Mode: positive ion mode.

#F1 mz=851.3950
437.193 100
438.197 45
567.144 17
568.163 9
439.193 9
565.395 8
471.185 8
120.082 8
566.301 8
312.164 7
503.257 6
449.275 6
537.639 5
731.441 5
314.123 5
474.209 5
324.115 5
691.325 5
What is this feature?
Ion formula probably C48H60NaO12+. A better scan would help confirm this. Eluted at 493 s.

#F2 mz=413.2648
119.085 100
413.264 53 precursor
135.080 18
331.213 9
107.086 8 C8H11+
117.072 8 C9H9+
133.065 7 C9H9O+
134.937 6
219.170 6 C13H24NaO+
161.130 6
147.118 5 C11H15+
355.266 5 C24H35O2+
198.111 5
121.099 5
119.043 5
104.060 5
350.177 5
234.028 5
What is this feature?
Likely 12-Ketolithocholic acid, CC(CCC(=O)O)C1CCC2C3CCC4CC(O)CCC4(C)C3CC(=O)C12C or a close isomer (C24H38O4, [M+Na]+). Likely class: Steroids and steroid derivatives. A better scan would help confirm this. Eluted at 506 s.
Structure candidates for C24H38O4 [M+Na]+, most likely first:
- 0.29 12-Ketolithocholic acid, CC(CCC(=O)O)C1CCC2C3CCC4CC(O)CCC4(C)C3CC(=O)C12C
- 0.27 3a,7k-chenodeoxy-cholic-acid, CC(CCC(=O)O)C1CCC2C3C(=O)CC4CC(O)CCC4(C)C3CCC12C
- 0.08 CC(CCC(=O)O)C1CCC2C3CC(=O)C4CC(O)CCC4(C)C3CCC12C
- 0.36 not listed

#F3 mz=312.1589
141.070 100 C11H9+
169.065 90 C12H9O+
197.060 39 C13H9O2+
229.113 37
227.070 36 C14H11O3+
265.128 30
199.075 27 C13H11O2+
211.093 26
247.121 26
170.071 19
131.046 19
161.057 18
168.057 18
228.075 17
138.094 16
116.971 16
249.137 13
118.885 13
Identity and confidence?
[M+H]+ of C19H21NO3, probably Piperettine, O=C(C=CC=CC=Cc1ccc2c(c1)OCO2)N1CCCCC1. Eluted at 511 s.
Structure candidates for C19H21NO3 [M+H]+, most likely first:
- 0.70 Piperettine, O=C(C=CC=CC=Cc1ccc2c(c1)OCO2)N1CCCCC1
- 0.30 not listed

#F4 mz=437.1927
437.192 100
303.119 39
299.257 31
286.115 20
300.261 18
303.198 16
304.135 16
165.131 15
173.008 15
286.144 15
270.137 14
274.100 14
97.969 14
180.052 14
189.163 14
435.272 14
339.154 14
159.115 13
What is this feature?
Ion formula probably C24H30NaO6+. A better scan would help confirm this. Eluted at 515 s.

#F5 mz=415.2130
119.085 100 C9H11+
107.085 32
133.066 24 C9H9O+
188.011 19
136.089 17
265.152 17
203.173 16
135.081 15 C9H11O+
209.060 15 C14H9O2+
328.809 15
142.005 15
98.975 14
211.025 14 C9H7O6+
189.092 14 C12H13O2+
157.106 14
244.173 13
137.021 12 C5H6NaO3+
315.090 12
Identity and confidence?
Likely formula C22H32O6 ([M+Na]+, ion C22H32NaO6+). A better scan would help confirm this. Eluted at 524 s.
Structure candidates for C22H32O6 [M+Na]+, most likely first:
- 0.27 CC(=O)OCC(=CC(=O)O)CCC1C(C=O)=CC(O)C2C(C)(C)CCCC12C
- 0.73 not listed

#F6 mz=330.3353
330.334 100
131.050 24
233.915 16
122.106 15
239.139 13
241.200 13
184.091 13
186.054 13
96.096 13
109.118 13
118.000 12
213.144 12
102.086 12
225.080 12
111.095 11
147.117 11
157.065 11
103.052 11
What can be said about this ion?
Ion formula probably C20H44NO2+. A better scan would help confirm this. Some main peaks are unassigned, so the spectrum may be mixed. Eluted at 537 s.

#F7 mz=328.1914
131.048 100 C9H7O+
161.059 59 C10H9O2+
103.054 49 C8H7+
132.047 21
107.084 20
95.085 17 C7H11+
168.133 15
135.044 14 C8H7O2+
167.986 14
135.120 14
328.189 13 precursor
238.142 12 C13H20NO3+
312.329 12
143.106 11 C8H15O2+
283.149 11
167.135 11
224.124 11
84.023 10
Annotation?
Ion formula probably C20H26NO3+. Eluted at 540 s.

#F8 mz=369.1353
177.056 100 C10H9O3+
145.027 72 C9H5O2+
161.059 31 C10H9O2+
175.079 23
149.059 22 C9H9O2+
285.111 21 C17H17O4+
178.057 20
117.032 16 C8H5O+
135.039 15
146.035 15
225.093 13 C15H13O2+
253.089 13 C16H13O3+
224.095 13
126.098 12
286.118 12
65.986 11
175.146 11
221.088 11
Annotation?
Likely formula C21H20O6 ([M+H]+, ion C21H21O6+). Eluted at 541 s.
Structure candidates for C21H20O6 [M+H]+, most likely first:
- 0.10 COc1cc(C=CC(=O)CC(=O)C=Cc2cccc(O)c2OC)ccc1O
- 0.04 COc1cc(C=CC(=O)CC(=O)C=Cc2ccc(O)c(CO)c2)ccc1O
- 0.04 COc1ccc(C=CC(=O)CC(=O)C=Cc2cccc(O)c2OC)cc1O
- 0.04 COc1ccc(C=CC(=O)CC(=O)C=Cc2ccc(O)c(OC)c2)cc1O
- 0.78 not listed

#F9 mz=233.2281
121.101 100 C9H13+
93.071 35 C7H9+
135.117 26 C10H15+
95.087 24 C7H11+
233.228 22 precursor
105.069 17 C8H9+
91.054 17 C7H7+
109.100 17 C8H13+
136.118 16
123.120 15
94.070 14
122.105 12
152.997 12
149.133 11 C11H17+
181.114 9
107.089 9
130.069 9
170.979 9
Identity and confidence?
Ion formula probably C17H29+. Eluted at 545 s.

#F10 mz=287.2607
95.086 100 C7H11+
121.102 94 C9H13+
109.102 89 C8H13+
135.117 62 C10H15+
93.070 44 C7H9+
107.085 38 C8H11+
149.132 37 C11H17+
110.106 20
91.054 20 C7H7+
97.103 19 C7H13+
96.091 15
111.084 15
233.227 14 C17H29+
133.099 14
163.151 14
268.299 13
136.122 13
169.092 13
What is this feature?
Likely formula C17H34O3 ([M+H]+, ion C17H35O3+). A better scan would help confirm this. Eluted at 548 s.

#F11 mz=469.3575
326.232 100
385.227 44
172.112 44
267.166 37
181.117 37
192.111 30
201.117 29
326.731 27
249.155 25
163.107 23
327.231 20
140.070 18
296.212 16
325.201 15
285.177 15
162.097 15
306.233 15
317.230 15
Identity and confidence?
No annotation. Eluted at 550 s.

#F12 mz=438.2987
266.285 100 C18H36N+
325.203 39
267.164 37
285.174 35
343.207 23 C18H32O4P+
267.289 21
323.165 19 C14H28O6P+
323.195 19 C15H32O5P+
420.287 18 C21H43NO5P+
155.013 17
284.291 17
285.301 16
249.151 15
250.208 14
268.168 14
330.098 13
305.225 13 C16H34O3P+
331.213 12
Annotation?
Likely the lipid LPE O-16:1 (C21H44NO6P, [M+H]+). A better scan would help confirm this. Eluted at 562 s.

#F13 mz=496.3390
184.072 100 C5H15NO4P+
496.337 28 precursor
191.110 22
124.999 21 C2H6O4P+
313.270 19
343.142 18
199.067 17
439.317 17 C22H48O6P+
241.121 15
343.209 15
295.104 15
341.065 14
153.093 14
165.114 14 C7H17O4+
249.087 13 C10H18O5P+
314.222 13
104.104 13
356.170 13
Best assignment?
Ion formula probably C24H51NO7P+. Eluted at 564 s.

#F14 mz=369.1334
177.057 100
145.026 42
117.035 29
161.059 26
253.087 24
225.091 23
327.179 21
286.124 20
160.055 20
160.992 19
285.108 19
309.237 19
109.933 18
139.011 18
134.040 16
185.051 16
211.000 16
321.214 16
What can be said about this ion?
The ion is C21H21O6+. Some main peaks are unassigned, so the spectrum may be mixed. Eluted at 566 s.

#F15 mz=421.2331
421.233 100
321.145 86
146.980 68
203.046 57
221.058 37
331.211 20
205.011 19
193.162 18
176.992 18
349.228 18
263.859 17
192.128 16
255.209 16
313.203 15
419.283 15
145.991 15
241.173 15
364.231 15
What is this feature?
Tentatively Tri(butoxyethyl)phosphate, CCCCOCCOP(=O)(OCCOCCCC)OCCOCCCC (C18H39O7P, [M+Na]+). Eluted at 576 s.

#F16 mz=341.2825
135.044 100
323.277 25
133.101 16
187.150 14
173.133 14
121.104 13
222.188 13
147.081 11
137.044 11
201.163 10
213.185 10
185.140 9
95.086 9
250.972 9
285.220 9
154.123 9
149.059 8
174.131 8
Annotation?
The ion is C24H37O+. A better scan would help confirm this. Some main peaks are unassigned, so the spectrum may be mixed. Eluted at 591 s.

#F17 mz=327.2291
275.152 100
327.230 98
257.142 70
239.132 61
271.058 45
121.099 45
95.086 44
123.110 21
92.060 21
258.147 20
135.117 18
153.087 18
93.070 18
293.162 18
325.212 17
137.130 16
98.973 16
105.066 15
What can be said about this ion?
Ion formula probably C20H32NaO2+. A better scan would help confirm this. Some main peaks are unassigned, so the spectrum may be mixed. Eluted at 603 s.

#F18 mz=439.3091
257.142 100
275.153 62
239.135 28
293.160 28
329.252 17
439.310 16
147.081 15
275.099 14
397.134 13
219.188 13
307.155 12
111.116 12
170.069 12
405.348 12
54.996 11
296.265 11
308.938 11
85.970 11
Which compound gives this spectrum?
By mass alone: 111.116 C8H15+. Eluted at 606 s.

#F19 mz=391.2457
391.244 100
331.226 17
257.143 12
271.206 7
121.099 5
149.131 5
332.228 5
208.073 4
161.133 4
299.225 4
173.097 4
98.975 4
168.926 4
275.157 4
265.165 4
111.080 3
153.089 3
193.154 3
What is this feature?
Ion formula probably C21H36NaO5+. A better scan would help confirm this. Eluted at 607 s.

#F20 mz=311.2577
109.100 100 C8H13+
95.084 77 C7H11+
121.100 57 C9H13+
149.131 49 C11H17+
135.116 48 C10H15+
107.087 37 C8H11+
105.070 25 C8H9+
91.053 22 C7H7+
93.068 19 C7H9+
96.086 17
97.102 15 C7H13+
231.852 14
123.116 13 C9H15+
167.037 13
110.121 12
167.143 12 C11H19O+
233.242 11
95.047 11
Best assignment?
Ion formula probably C19H35O3+. Eluted at 616 s.

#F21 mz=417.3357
137.060 100 C8H9O2+
163.074 12 C10H11O2+
138.063 11
177.091 10 C11H13O2+
217.124 8 C14H17O2+
207.098 8
179.111 8
109.064 7 C7H9O+
139.068 6
147.116 6 C11H15+
339.222 6
165.089 6
189.090 5 C12H13O2+
123.120 5
191.106 5 C12H15O2+
205.122 5 C13H17O2+
135.115 5 C10H15+
203.104 5
Which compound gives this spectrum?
Ion formula probably C27H45O3+. Eluted at 626 s.

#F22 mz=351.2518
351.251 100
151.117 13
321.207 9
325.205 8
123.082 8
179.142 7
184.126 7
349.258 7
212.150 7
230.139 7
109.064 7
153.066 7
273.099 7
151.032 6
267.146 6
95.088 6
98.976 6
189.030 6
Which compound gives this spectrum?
Ion formula probably C19H36NaO4+. This ion alone may not settle the call. Eluted at 630 s.

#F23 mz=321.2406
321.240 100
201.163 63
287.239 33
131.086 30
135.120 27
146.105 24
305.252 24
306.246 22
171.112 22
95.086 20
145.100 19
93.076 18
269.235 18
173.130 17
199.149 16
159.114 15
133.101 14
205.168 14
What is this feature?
Ion formula probably C18H34NaO3+. This ion alone may not settle the call. Eluted at 638 s.

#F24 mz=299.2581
141.126 100 C9H17O+
107.085 41 C8H11+
105.068 39
109.101 39 C8H13+
95.086 37 C7H11+
133.102 32 C10H13+
123.117 28 C9H15+
147.117 28 C11H15+
253.251 27 C17H33O+
245.227 24 C18H29+
175.147 22
151.111 16 C10H15O+
149.130 14
151.151 12
161.133 12 C12H17+
135.115 12 C10H15+
121.101 12 C9H13+
137.131 12 C10H17+
Identity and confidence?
Tentatively 10-Oxooctadecanoic acid, CCCCCCCCC(=O)CCCCCCCCC(=O)O (C18H34O3, [M+H]+). Likely class: Fatty Acyls. Eluted at 639 s.
Structure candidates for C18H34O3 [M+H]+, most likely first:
- 0.62 10-Oxooctadecanoic acid, CCCCCCCCC(=O)CCCCCCCCC(=O)O
- 0.04 FA 18:1+1O, CCCCCCCCC1OC1CCCCCCCC(=O)O
- 0.34 not listed

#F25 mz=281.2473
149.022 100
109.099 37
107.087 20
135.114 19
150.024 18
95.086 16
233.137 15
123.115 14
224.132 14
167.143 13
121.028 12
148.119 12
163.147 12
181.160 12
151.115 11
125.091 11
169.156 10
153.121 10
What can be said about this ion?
The ion is C18H33O2+. A better scan would help confirm this. Some main peaks are unassigned, so the spectrum may be mixed. Eluted at 639 s.

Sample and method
Organism or sample type: Homo sapiens
Instrument: maXis
Study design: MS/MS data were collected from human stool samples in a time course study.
Material: stool
Method: maXis instrument, MS/MS
Title: Human Stool Study from Human Stool
